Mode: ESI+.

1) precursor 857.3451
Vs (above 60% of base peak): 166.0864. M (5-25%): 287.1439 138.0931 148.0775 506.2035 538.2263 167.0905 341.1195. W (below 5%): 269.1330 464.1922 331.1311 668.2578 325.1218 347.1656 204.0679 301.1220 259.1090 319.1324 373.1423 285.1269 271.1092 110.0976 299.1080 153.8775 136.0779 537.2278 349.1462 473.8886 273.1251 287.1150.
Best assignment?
Ion formula probably C41H53N4O16+. Estimated probability 0.57. Eluted at 2.7 min.
Peak assignments: m/z 166.0864 C9H12NO2+; m/z 269.1330 C21H17+; m/z 331.1311 C17H19N2O5+; m/z 464.1922 C23H30NO9+; m/z 506.2035 C25H32NO10+; m/z 538.2263 C21H36N3O13+

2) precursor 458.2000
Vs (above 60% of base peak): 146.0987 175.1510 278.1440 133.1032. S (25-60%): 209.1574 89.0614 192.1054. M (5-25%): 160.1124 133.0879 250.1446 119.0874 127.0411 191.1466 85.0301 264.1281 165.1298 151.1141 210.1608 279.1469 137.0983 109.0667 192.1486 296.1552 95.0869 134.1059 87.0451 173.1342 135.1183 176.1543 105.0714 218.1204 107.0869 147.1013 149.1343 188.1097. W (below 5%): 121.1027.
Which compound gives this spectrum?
Ion formula probably C21H32NO10+. This scan alone may not settle the call. Much of the strong signal is not assigned to this ion. Eluted at 2.8 min.

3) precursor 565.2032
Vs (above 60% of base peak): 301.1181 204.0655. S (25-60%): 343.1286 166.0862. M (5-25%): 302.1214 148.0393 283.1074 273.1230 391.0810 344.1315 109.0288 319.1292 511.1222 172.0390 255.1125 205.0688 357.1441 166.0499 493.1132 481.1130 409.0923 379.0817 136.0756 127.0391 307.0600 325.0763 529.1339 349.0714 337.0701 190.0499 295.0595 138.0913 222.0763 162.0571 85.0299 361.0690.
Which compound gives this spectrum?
Ion formula probably C26H33N2O12+. Estimated probability 0.76. Eluted at 2.7 min.
Peak assignments: m/z 109.0288 C6H5O2+; m/z 127.0391 C6H7O3+; m/z 136.0756 C8H10NO+; m/z 138.0913 C8H12NO+; m/z 148.0393 C8H6NO2+; m/z 166.0499 C8H8NO3+; m/z 166.0862 C9H12NO2+; m/z 172.0390 C10H6NO2+; m/z 190.0499 C10H8NO3+; m/z 204.0655 C11H10NO3+; m/z 222.0763 C11H12NO4+; m/z 255.1125 C15H15N2O2+; m/z 273.1230 C15H17N2O3+; m/z 283.1074 C16H15N2O3+; m/z 295.0595 C17H11O5+; m/z 301.1181 C16H17N2O4+; m/z 307.0600 C18H11O5+; m/z 319.1292 C16H19N2O5+; m/z 325.0763 C11H17O11+; m/z 343.1286 C18H19N2O5+; m/z 357.1441 C19H21N2O5+; m/z 361.0690 C16H13N2O8+

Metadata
Organism or sample type: Zea mays
Instrument: Q-Exactive
Study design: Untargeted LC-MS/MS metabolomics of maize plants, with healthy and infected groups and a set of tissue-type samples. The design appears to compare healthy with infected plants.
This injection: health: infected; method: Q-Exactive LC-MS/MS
Study: 3D-Maize I
Tags: Maize, Metabolomics, LC-MS/MS
MassIVE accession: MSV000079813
